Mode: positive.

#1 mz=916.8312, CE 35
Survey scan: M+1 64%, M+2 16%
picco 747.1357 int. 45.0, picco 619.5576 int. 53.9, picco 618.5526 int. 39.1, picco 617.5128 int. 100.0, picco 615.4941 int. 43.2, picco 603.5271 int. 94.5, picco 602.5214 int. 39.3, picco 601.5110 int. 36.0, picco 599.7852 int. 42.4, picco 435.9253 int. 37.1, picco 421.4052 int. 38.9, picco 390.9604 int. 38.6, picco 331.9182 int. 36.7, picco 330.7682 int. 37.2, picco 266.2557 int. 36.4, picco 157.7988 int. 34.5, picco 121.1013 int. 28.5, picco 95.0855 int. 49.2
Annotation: Tentative composition C58H110NO6+. tR 12.6 min.

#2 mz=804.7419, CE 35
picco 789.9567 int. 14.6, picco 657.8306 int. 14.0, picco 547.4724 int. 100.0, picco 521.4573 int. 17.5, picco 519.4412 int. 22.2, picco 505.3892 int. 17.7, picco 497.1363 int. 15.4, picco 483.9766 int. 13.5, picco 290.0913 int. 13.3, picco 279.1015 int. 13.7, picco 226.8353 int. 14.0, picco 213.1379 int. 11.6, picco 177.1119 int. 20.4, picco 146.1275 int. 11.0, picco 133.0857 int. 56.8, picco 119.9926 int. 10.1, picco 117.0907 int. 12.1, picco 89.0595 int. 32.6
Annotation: Tentative composition C51H98NO5+. This ion alone may not settle the call. (p = 0.71). tR 12.6 min.
Peak assignments: m/z 117.0907 C6H13O2+; m/z 119.9926 C2H2NO5+; m/z 519.4412 C33H59O4+; m/z 521.4573 C33H61O4+; m/z 547.4724 C35H63O4+

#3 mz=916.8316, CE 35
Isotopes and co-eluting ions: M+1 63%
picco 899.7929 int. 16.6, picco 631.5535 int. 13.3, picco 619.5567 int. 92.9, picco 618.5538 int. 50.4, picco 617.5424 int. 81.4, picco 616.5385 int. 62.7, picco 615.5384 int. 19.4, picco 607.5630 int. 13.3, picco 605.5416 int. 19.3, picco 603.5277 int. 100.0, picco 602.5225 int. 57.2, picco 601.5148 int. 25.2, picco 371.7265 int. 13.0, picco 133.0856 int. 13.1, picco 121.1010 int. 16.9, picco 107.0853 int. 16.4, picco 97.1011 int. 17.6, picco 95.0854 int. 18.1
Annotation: The ion is C58H110NO6+. tR 12.7 min.

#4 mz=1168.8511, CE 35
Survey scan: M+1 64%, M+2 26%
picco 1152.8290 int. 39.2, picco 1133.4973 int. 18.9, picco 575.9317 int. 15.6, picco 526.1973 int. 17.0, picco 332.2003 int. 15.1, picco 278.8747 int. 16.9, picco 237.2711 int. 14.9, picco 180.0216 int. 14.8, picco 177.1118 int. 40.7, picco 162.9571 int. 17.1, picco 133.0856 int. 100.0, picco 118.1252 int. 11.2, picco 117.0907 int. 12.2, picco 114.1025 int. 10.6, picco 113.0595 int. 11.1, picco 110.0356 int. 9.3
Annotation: [M+NH4]+ of C58H118O21; a weak lead is CCCCCCCCCCCCCCCCCCOCCOCCOCCOCCOCCOCCOCCOCCOCCOCCOCCOCCOCCOCCOCCOCCOCCOCCOCCOCCO or something close to it. A better scan would help confirm this. (p = 0.51). tR 12.7 min.
Possible structures for C58H118O21 [M+NH4]+ (probability): CCCCCCCCCCCCCCCCCCOCCOCCOCCOCCOCCOCCOCCOCCOCCOCCOCCOCCOCCOCCOCCOCCOCCOCCOCCOCCO: 51%; none of these: 49%
Peak assignments: m/z 113.0595 C6H9O2+; m/z 117.0907 C6H13O2+; m/z 177.1118 C8H17O4+; m/z 332.2003 C23H26NO+

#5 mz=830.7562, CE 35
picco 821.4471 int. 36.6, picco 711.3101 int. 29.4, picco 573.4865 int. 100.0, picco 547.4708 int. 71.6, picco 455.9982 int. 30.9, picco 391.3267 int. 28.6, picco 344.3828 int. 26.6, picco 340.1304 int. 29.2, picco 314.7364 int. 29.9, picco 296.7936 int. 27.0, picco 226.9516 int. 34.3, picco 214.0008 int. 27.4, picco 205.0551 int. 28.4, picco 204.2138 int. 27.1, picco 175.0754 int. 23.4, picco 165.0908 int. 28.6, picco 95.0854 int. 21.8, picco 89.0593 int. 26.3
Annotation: Tentative composition C53H100NO5+. A better scan would help confirm this. tR 12.7 min.

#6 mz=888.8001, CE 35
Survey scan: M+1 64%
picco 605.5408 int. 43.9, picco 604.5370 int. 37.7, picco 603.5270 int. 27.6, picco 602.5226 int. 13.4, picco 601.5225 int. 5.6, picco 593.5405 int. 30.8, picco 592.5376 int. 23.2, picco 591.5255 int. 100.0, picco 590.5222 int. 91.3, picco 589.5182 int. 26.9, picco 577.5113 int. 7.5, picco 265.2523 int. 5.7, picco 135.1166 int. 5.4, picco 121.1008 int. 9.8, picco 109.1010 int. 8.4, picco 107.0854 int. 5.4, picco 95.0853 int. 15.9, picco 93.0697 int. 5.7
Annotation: The ion is C56H106NO6+. tR 12.7 min.

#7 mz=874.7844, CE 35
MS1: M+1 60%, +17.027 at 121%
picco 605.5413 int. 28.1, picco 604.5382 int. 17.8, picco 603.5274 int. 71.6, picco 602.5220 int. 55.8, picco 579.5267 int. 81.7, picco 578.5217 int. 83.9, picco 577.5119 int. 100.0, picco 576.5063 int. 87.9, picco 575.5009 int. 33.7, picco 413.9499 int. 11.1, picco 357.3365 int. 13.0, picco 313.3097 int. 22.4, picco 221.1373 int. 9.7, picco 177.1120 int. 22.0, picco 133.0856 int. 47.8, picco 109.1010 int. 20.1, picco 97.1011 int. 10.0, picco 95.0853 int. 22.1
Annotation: The ion is C55H104NO6+. tR 12.7 min.

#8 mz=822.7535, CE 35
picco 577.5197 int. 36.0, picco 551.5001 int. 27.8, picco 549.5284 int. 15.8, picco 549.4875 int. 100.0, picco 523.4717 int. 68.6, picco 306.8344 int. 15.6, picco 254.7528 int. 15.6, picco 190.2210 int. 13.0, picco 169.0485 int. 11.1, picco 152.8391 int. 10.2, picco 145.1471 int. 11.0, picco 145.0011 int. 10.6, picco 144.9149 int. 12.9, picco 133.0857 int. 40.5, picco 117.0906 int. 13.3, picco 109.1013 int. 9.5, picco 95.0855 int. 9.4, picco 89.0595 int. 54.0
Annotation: By mass alone: 117.0906 C6H13O2+, 109.1013 C8H13+, 95.0855 C7H11+, 89.0595 C4H9O2+. Often a marker: 89.0595 (polyethylene glycol unit); isomers are possible. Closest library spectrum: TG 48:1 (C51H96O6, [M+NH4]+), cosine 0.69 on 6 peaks; too weak to name it. The spectrum may be mixed. tR 12.7 min.

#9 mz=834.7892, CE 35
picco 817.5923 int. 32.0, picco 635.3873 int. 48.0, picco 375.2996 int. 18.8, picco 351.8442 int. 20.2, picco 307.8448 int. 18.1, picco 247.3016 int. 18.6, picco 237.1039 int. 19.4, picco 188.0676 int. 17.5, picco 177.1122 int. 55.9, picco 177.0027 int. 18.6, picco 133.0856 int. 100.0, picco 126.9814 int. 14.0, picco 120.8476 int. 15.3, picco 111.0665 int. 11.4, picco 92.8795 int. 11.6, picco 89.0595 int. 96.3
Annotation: Tentative composition C53H104NO5+. The spectrum may be mixed. tR 12.8 min.

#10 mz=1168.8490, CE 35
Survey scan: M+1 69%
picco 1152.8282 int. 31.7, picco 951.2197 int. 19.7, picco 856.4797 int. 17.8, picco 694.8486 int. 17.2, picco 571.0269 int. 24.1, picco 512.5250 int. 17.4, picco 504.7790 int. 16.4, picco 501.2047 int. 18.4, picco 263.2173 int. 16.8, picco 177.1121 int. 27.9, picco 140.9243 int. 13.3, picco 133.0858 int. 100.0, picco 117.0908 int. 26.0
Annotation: Tentative composition C58H122NO21+. A better scan would help confirm this. tR 12.8 min.

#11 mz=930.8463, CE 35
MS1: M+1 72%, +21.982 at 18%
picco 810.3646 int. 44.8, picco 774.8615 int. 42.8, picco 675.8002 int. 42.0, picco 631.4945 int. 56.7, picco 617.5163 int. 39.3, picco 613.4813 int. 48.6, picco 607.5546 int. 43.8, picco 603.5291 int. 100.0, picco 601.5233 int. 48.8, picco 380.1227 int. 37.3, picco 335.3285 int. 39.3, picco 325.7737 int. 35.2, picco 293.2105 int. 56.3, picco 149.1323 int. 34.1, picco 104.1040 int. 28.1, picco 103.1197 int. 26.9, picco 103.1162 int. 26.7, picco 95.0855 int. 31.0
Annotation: The ion is C59H112NO6+. tR 12.8 min.

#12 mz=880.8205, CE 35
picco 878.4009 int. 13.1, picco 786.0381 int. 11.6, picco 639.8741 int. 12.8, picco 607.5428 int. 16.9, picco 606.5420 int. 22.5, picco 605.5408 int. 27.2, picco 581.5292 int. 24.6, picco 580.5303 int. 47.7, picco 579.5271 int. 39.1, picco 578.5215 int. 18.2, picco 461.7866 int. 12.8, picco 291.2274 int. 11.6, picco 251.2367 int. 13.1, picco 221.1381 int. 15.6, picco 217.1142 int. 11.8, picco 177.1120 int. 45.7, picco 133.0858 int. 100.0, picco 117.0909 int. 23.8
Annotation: Tentative composition C55H108NO6+. What was isolated is the M+2 isotope of that ion. (p = 0.67) The spectrum may be mixed. tR 12.8 min.

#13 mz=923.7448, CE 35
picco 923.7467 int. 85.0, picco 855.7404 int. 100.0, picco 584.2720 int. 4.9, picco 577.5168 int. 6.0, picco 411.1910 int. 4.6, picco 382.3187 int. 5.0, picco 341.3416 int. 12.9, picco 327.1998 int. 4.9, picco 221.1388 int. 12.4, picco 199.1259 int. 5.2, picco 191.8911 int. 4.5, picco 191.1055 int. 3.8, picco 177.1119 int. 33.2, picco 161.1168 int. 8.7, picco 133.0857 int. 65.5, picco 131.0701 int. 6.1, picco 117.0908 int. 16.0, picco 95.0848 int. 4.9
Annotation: Tentative composition C57H104KO6+. The spectrum may be mixed. tR 12.8 min.
Peak assignments: m/z 95.0848 C7H11+; m/z 117.0908 C6H13O2+; m/z 131.0701 C6H11O3+; m/z 161.1168 C8H17O3+; m/z 341.3416 C22H45O2+; m/z 411.1910 C23H32KO4+; m/z 577.5168 C37H69O4+; m/z 855.7404 C55H99O6+; m/z 923.7467 C57H104KO6+ (precursor)

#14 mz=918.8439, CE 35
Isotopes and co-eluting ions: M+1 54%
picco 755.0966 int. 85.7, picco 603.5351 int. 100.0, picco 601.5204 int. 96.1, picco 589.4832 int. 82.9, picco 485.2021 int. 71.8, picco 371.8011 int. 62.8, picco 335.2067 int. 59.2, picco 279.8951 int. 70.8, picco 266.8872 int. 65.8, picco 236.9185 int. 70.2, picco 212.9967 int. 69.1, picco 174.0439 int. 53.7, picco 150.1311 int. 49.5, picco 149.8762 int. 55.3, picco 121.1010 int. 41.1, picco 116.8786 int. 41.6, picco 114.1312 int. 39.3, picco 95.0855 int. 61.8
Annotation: Tentative composition C58H112NO6+. A better scan would help confirm this. Much of the strong signal is not assigned to this ion. tR 12.9 min.

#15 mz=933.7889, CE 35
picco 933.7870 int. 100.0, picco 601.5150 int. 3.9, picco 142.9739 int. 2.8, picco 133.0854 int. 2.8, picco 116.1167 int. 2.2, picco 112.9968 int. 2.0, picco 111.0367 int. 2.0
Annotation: Tentative composition C61H105O6+. A better scan would help confirm this. The spectrum may be mixed. tR 12.9 min.

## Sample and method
Organism: Homo sapiens
MS platform: Obitrap ID-X Tribrid
Method: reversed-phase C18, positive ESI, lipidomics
Material: tibial bone
Time: 872 days post-mortem
Clinical group: deceased body donor
Decomposition stage: Skeletonised
Project: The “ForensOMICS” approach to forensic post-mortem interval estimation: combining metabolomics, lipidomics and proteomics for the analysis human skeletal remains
